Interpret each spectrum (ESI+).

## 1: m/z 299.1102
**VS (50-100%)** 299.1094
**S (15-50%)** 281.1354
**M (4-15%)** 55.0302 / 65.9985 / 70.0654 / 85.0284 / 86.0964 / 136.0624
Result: Fragments with one fitting formula: 86.0964 C5H12N+, 85.0284 C4H5O2+, 70.0654 C4H8N+. Often a marker: 86.0964 (leucine or isoleucine immonium), 70.0654 (proline immonium); isomers are possible. Formula: undetermined. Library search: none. tR 142 s.

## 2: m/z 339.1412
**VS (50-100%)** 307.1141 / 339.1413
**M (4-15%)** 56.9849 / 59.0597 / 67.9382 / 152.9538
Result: Formula candidates: C15H24NaO7+ (53% of fragment height). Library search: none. tR 67 s.

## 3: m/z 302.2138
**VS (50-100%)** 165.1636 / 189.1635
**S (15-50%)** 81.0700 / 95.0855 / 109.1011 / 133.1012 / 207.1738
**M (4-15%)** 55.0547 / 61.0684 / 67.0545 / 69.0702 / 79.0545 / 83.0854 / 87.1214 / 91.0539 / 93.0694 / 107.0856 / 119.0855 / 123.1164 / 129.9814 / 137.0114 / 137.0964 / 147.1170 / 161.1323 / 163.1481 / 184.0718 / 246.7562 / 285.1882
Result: Ion formula probably C16H32NO2S+. tR 312 s.
Peaks: m/z 285.1882 C16H29O2S+ (NH3 lost); m/z 207.1738 C14H23O+ (C2H9NOS lost); m/z 189.1635 C14H21+; m/z 165.1636 C12H21+; m/z 163.1481 C12H19+; m/z 161.1323 C12H17+; m/z 147.1170 C11H15+; m/z 137.0964 C9H13O+; m/z 133.1012 C10H13+; m/z 123.1164 C9H15+; m/z 119.0855 C9H11+; m/z 109.1011 C8H13+; m/z 107.0856 C8H11+; m/z 95.0855 C7H11+; m/z 93.0694 C7H9+; m/z 91.0539 C7H7+; m/z 83.0854 C6H11+; m/z 81.0700 C6H9+; m/z 79.0545 C6H7+; m/z 69.0702 C5H9+; m/z 67.0545 C5H7+; m/z 55.0547 C4H7+

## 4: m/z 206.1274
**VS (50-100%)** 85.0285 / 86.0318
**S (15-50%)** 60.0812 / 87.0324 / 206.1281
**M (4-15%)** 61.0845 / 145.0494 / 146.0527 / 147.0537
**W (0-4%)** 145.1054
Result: Fragments with one fitting formula: 60.0812 C3H10N+. Formula: undetermined. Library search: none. tR 20 s.

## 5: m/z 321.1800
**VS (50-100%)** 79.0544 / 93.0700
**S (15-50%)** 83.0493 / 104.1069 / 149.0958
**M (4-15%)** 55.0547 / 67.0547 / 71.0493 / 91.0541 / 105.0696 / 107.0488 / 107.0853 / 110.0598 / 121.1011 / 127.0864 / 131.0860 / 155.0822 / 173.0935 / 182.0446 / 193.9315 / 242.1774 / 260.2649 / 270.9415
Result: Formula candidates: C17H25N2O4+ (89% of fragment height). Assuming C17H25N2O4+: main product ions: 182.0446 C8H8NO4+, 155.0822 C7H11N2O2+, 149.0958 C10H13O+, 131.0860 C10H11+, 127.0864 C6H11N2O+, 121.1011 C9H13+, 110.0598 C6H8NO+, 107.0853 C8H11+, 107.0488 C7H7O+, 105.0696 C8H9+, 104.1069 C5H14NO+, 93.0700 C7H9+, 91.0541 C7H7+, 83.0493 C5H7O+, 79.0544 C6H7+, 71.0493 C4H7O+, 67.0547 C5H7+, 55.0547 C4H7+. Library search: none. tR 263 s.

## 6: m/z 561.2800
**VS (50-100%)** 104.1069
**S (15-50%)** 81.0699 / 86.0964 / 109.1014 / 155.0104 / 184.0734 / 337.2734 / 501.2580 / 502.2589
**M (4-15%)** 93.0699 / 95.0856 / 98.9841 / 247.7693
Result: Neutral losses: C2H4O2 to 501.2580. Fragments with one fitting formula: 109.1014 C8H13+, 104.1069 C5H14NO+, 95.0856 C7H11+, 86.0964 C5H12N+, 81.0699 C6H9+. Often a marker: 104.1069 (choline); isomers are possible. Formula: undetermined. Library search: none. tR 353 s.

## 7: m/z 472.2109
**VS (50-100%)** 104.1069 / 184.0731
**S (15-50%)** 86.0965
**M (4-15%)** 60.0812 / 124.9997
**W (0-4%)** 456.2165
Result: Fragments with one fitting formula: 104.1069 C5H14NO+, 86.0965 C5H12N+, 60.0812 C3H10N+. Often a marker: 104.1069 (choline); isomers are possible. Formula: undetermined. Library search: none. tR 225 s.

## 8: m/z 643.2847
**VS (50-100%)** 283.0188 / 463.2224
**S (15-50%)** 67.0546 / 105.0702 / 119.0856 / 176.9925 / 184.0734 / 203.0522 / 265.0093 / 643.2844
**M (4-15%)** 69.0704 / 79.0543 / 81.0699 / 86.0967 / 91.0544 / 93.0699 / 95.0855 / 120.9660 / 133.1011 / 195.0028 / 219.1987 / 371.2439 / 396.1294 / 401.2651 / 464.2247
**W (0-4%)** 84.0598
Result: Likely the lipid LPI 20:4 (C29H49O12P, [M+Na]+). tR 354 s.
Peaks: m/z 643.2844 C29H49NaO12P+ (precursor); m/z 463.2224 C23H37NaO6P+; m/z 371.2439 C20H35O6+; m/z 283.0188 C6H13NaO9P+; m/z 203.0522 C6H12NaO6+; m/z 195.0028 C3H9NaO6P+; m/z 184.0734 C9H12O4+•; m/z 176.9925 C3H7NaO5P+; m/z 133.1011 C10H13+; m/z 119.0856 C9H11+; m/z 105.0702 C8H9+; m/z 95.0855 C7H11+; m/z 93.0699 C7H9+; m/z 91.0544 C7H7+; m/z 81.0699 C6H9+; m/z 79.0543 C6H7+; m/z 69.0704 C5H9+; m/z 67.0546 C5H7+

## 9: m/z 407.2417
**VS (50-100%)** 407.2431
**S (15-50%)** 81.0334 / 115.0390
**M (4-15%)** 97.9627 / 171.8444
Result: Ion formula probably C23H35O6+. A better scan would help confirm this. tR 253 s.
Peaks: m/z 407.2431 C23H35O6+ (precursor); m/z 115.0390 C5H7O3+; m/z 81.0334 C5H5O+

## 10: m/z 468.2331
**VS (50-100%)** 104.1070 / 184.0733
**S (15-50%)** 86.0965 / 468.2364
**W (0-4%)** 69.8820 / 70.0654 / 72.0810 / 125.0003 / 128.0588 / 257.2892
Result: A weak lead: LPC 12:2;O2, C20H38NO9P, [M+H]+. tR 175 s.
Peaks: m/z 468.2364 C20H39NO9P+ (precursor); m/z 184.0733 C5H15NO4P+; m/z 104.1070 C5H14NO+; m/z 86.0965 C5H12N+

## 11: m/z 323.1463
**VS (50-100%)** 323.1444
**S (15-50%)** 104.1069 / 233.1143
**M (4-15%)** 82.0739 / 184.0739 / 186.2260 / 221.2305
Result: Composition C15H24NaO6+; not identified further. This ion alone may not settle the call. tR 192 s.

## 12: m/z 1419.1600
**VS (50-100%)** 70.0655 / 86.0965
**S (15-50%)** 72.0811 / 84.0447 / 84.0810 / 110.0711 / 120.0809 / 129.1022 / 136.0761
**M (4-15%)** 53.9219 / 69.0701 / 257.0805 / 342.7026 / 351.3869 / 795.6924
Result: Fragments with one fitting formula: 136.0761 C8H10NO+, 129.1022 C6H13N2O+, 120.0809 C8H10N+, 110.0711 C5H8N3+, 86.0965 C5H12N+, 84.0810 C5H10N+, 84.0447 C4H6NO+, 72.0811 C4H10N+, 70.0655 C4H8N+, 69.0701 C5H9+. Often a marker: 136.0761 (tyrosine immonium), 120.0809 (phenylalanine immonium), 110.0711 (histidine immonium); isomers are possible. Formula: undetermined. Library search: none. tR 294 s.

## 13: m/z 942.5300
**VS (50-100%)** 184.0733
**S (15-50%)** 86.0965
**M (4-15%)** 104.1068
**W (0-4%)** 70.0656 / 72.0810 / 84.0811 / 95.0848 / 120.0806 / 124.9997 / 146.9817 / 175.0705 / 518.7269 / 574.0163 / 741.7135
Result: Fragments with one fitting formula: 104.1068 C5H14NO+, 86.0965 C5H12N+. Formula: undetermined. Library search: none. tR 360 s.

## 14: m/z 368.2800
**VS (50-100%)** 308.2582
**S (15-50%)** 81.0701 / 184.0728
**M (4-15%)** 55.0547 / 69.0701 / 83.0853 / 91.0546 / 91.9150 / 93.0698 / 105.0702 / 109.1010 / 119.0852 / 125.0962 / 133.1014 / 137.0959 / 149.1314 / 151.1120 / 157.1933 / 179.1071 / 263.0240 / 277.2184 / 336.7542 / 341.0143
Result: Ion formula probably C21H38NO4+. tR 354 s.
Peaks: m/z 308.2582 C19H34NO2+ (C2H4O2 lost); m/z 184.0728 C9H12O4+•; m/z 179.1071 C11H15O2+; m/z 151.1120 C10H15O+; m/z 137.0959 C9H13O+; m/z 133.1014 C10H13+; m/z 125.0962 C8H13O+; m/z 119.0852 C9H11+; m/z 109.1010 C8H13+; m/z 105.0702 C8H9+; m/z 93.0698 C7H9+; m/z 91.0546 C7H7+; m/z 83.0853 C6H11+; m/z 81.0701 C6H9+; m/z 69.0701 C5H9+; m/z 55.0547 C4H7+

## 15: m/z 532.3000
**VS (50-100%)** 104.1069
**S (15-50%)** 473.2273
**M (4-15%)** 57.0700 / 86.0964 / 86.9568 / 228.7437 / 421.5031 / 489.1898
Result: C24H48NNaO8P+; most likely C24H48NO8P as [M+Na]+. No structure assigned. Likely class: Glycerophospholipids. tR 326 s.
Peaks: m/z 473.2273 C21H39NaO8P+ (C3H9N lost); m/z 104.1069 C5H14NO+; m/z 86.0964 C5H12N+; m/z 57.0700 C4H9+

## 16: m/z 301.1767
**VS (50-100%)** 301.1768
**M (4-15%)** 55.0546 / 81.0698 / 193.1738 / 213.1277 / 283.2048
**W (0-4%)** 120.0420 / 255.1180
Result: Ion formula probably C17H26NaO3+. tR 288 s.

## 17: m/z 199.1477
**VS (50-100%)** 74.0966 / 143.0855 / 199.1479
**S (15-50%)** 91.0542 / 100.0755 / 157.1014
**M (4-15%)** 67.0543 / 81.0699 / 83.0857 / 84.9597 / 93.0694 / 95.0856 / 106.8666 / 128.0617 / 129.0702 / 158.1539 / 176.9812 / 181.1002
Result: Ion formula probably C15H19+. tR 298 s.

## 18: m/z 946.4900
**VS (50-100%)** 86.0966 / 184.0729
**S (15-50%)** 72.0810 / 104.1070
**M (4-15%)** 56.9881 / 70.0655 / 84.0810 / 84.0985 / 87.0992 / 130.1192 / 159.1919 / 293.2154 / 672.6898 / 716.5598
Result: Fragments with one fitting formula: 104.1070 C5H14NO+, 86.0966 C5H12N+, 84.0810 C5H10N+, 72.0810 C4H10N+, 70.0655 C4H8N+. Often a marker: 104.1070 (choline); isomers are possible. Formula: undetermined. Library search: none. tR 354 s.

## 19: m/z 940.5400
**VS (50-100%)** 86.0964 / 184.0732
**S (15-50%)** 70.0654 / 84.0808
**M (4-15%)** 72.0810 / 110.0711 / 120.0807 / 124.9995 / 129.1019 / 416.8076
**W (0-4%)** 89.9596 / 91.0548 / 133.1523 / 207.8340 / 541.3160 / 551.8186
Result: Fragments with one fitting formula: 129.1019 C6H13N2O+, 120.0807 C8H10N+, 110.0711 C5H8N3+, 86.0964 C5H12N+, 84.0808 C5H10N+, 72.0810 C4H10N+, 70.0654 C4H8N+. Often a marker: 84.0808 (lysine or pipecolate immonium), 70.0654 (proline immonium); isomers are possible. Formula: undetermined. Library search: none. tR 340 s.

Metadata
Organism or sample type: Mus musculus
MS platform: Q Exactive
Preparation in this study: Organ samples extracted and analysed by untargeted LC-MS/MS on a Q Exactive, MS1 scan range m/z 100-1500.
Material: heart
Sex: female
Project: ABX 3D Mouse Plates 22-28
Repository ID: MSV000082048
